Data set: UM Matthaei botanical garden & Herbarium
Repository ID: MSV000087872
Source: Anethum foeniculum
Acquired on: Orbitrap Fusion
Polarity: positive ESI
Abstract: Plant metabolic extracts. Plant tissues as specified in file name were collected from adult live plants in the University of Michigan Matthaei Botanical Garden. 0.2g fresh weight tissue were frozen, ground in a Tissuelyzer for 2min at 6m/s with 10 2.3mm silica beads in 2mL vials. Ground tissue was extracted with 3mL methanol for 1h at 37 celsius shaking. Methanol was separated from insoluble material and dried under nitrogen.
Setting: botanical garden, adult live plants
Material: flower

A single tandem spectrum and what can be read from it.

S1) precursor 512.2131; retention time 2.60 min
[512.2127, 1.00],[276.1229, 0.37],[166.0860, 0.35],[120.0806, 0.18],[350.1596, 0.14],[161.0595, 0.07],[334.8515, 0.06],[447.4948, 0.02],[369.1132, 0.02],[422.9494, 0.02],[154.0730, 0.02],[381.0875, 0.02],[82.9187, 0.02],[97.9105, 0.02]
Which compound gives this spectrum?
Fragment formulas: 276.1229 C15H18NO4+, 166.0860 C9H12NO2+, 120.0806 C8H10N+. Best ion formula, uncertain: C24H34NO11+.
